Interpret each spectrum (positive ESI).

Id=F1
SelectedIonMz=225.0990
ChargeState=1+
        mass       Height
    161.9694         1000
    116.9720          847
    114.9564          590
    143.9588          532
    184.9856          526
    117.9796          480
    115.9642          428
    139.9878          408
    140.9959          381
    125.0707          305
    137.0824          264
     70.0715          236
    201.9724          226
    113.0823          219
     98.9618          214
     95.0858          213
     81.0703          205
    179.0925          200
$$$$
Reads as inorganic or metal-containing ion. A better scan would help confirm this. Estimated probability 0.78. Eluted at 9.7 min.

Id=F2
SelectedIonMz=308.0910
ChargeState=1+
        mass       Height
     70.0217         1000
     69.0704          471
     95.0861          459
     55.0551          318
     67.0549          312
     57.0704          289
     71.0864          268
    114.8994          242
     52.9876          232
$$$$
Fragments with one fitting formula: 95.0861 C7H11+, 71.0864 C5H11+, 69.0704 C5H9+, 67.0549 C5H7+, 57.0704 C4H9+, 55.0551 C4H7+. Eluted at 9.8 min.

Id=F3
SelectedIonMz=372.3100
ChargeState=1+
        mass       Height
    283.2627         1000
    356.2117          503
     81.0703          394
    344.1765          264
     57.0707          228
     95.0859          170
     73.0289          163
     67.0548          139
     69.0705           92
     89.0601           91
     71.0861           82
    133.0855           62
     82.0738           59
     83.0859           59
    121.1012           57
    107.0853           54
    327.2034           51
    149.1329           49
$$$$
Tentative composition C21H42NO4+. Estimated probability 0.63. Eluted at 9.8 min.
Peak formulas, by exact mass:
283.2627: C18H35O2+ loss of C3H7NO2
149.1329: C11H17+
121.1012: C9H13+
107.0853: C8H11+
95.0859: C7H11+
83.0859: C6H11+
81.0703: C6H9+
73.0289: C3H5O2+
71.0861: C5H11+
69.0705: C5H9+
67.0548: C5H7+
57.0707: C4H9+

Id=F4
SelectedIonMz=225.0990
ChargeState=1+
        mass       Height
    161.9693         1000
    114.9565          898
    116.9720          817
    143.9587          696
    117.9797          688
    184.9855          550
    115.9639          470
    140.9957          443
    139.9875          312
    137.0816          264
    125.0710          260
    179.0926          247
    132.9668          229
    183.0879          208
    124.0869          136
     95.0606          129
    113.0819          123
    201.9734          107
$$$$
Reads as inorganic or metal-containing ion. A better scan would help confirm this. Estimated probability 0.77. Eluted at 9.8 min.

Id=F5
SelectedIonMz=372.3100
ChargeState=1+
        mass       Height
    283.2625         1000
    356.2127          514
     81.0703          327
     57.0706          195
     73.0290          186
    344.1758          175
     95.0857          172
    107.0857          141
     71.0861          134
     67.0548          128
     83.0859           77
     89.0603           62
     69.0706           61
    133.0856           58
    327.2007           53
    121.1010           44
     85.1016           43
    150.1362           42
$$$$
Tentative composition C21H42NO4+. Estimated probability 0.63. Eluted at 9.8 min.
Peak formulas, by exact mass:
283.2625: C18H35O2+ loss of C3H7NO2
121.1010: C9H13+
107.0857: C8H11+
95.0857: C7H11+
85.1016: C6H13+
83.0859: C6H11+
81.0703: C6H9+
73.0290: C3H5O2+
71.0861: C5H11+
69.0706: C5H9+
67.0548: C5H7+
57.0706: C4H9+

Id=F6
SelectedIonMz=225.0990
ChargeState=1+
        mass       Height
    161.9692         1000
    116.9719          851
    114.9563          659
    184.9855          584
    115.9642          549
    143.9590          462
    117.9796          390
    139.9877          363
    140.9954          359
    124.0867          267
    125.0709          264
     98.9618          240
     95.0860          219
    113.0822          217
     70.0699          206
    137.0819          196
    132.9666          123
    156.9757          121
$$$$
Reads as inorganic or metal-containing ion. A better scan would help confirm this. Estimated probability 0.77. Eluted at 9.8 min.

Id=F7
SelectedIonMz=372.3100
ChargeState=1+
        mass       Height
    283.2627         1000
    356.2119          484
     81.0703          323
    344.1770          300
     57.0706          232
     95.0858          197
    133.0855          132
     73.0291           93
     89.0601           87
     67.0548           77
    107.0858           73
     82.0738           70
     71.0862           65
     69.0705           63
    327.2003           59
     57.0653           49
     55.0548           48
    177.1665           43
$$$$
Tentative composition C21H42NO4+. Estimated probability 0.63. Eluted at 9.8 min.
Peak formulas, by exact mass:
283.2627: C18H35O2+ loss of C3H7NO2
107.0858: C8H11+
95.0858: C7H11+
81.0703: C6H9+
73.0291: C3H5O2+
71.0862: C5H11+
69.0705: C5H9+
67.0548: C5H7+
57.0706: C4H9+
55.0548: C4H7+

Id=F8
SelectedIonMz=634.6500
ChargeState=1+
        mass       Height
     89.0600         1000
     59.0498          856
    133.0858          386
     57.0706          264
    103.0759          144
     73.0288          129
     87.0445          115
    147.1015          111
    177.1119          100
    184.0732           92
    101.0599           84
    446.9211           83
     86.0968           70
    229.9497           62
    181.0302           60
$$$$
Fragments with one fitting formula: 89.0600 C4H9O2+, 87.0445 C4H7O2+, 86.0968 C5H12N+, 73.0288 C3H5O2+, 59.0498 C3H7O+, 57.0706 C4H9+. Eluted at 9.8 min.

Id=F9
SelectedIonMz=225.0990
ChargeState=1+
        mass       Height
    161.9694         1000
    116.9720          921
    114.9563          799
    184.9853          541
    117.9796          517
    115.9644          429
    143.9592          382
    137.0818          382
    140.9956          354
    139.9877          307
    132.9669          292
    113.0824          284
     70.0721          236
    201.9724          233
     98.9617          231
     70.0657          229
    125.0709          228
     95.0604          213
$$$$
Reads as inorganic or metal-containing ion. A better scan would help confirm this. Estimated probability 0.78. Eluted at 9.8 min.

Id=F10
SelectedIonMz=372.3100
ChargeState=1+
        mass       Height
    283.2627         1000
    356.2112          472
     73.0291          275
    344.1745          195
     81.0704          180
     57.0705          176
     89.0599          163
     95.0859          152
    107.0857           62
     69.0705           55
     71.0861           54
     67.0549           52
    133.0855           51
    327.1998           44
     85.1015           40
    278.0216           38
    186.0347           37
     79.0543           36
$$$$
Tentative composition C21H42NO4+. Estimated probability 0.63. Eluted at 9.8 min.
Peak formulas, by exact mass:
283.2627: C18H35O2+ loss of C3H7NO2
107.0857: C8H11+
95.0859: C7H11+
85.1015: C6H13+
81.0704: C6H9+
73.0291: C3H5O2+
71.0861: C5H11+
69.0705: C5H9+
67.0549: C5H7+
57.0705: C4H9+

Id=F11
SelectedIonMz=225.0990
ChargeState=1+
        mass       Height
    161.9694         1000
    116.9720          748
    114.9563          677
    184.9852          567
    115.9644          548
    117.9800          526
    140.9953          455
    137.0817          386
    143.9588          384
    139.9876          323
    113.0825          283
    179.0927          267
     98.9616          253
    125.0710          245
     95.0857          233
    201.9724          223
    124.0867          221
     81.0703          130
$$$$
Reads as inorganic or metal-containing ion. A better scan would help confirm this. Estimated probability 0.78. Eluted at 9.8 min.

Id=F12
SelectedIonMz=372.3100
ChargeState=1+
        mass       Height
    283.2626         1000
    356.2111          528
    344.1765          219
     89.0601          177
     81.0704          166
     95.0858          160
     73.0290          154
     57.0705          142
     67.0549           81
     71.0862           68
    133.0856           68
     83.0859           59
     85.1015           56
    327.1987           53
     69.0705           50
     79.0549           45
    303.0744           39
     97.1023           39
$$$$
Tentative composition C21H42NO4+. Estimated probability 0.63. Eluted at 9.8 min.
Peak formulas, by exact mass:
283.2626: C18H35O2+ loss of C3H7NO2
95.0858: C7H11+
85.1015: C6H13+
83.0859: C6H11+
81.0704: C6H9+
79.0549: C6H7+
73.0290: C3H5O2+
71.0862: C5H11+
69.0705: C5H9+
67.0549: C5H7+
57.0705: C4H9+

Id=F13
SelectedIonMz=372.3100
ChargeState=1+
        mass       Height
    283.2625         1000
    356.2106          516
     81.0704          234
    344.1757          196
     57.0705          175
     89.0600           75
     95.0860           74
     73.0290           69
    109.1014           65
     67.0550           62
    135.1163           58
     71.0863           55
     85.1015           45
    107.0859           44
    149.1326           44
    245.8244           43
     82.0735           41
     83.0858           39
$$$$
Tentative composition C21H42NO4+. Estimated probability 0.63. Eluted at 9.9 min.
Peak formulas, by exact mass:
283.2625: C18H35O2+ loss of C3H7NO2
149.1326: C11H17+
135.1163: C10H15+
109.1014: C8H13+
107.0859: C8H11+
95.0860: C7H11+
85.1015: C6H13+
81.0704: C6H9+
73.0290: C3H5O2+
71.0863: C5H11+
67.0550: C5H7+
57.0705: C4H9+

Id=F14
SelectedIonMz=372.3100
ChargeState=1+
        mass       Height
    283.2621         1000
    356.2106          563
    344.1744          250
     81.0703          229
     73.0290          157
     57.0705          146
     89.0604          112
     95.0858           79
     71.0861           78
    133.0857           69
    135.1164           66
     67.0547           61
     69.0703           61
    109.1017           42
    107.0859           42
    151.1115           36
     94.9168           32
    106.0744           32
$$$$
Tentative composition C21H42NO4+. Estimated probability 0.63. Eluted at 9.9 min.
Peak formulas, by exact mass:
283.2621: C18H35O2+ loss of C3H7NO2
135.1164: C10H15+
109.1017: C8H13+
107.0859: C8H11+
95.0858: C7H11+
81.0703: C6H9+
73.0290: C3H5O2+
71.0861: C5H11+
69.0703: C5H9+
67.0547: C5H7+
57.0705: C4H9+

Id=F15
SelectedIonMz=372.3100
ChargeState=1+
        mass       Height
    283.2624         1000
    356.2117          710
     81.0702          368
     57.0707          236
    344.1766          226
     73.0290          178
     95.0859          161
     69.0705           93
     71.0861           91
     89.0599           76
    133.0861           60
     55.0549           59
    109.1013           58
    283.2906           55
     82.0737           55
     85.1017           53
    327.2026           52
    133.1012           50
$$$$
Tentative composition C21H42NO4+. Estimated probability 0.63. Eluted at 9.9 min.
Peak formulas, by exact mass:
283.2624: C18H35O2+ loss of C3H7NO2
133.1012: C10H13+
109.1013: C8H13+
95.0859: C7H11+
85.1017: C6H13+
81.0702: C6H9+
73.0290: C3H5O2+
71.0861: C5H11+
69.0705: C5H9+
57.0707: C4H9+
55.0549: C4H7+

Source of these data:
Sample origin: Papio
Mass spectrometer: Q Exactive
Preparation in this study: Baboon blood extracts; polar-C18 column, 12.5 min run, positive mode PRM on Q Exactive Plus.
Sample: method: polar-C18, positive PRM, Q Exactive Plus; material: blood
Study: Massive UTEP BB Pos PRM 04192019
Repository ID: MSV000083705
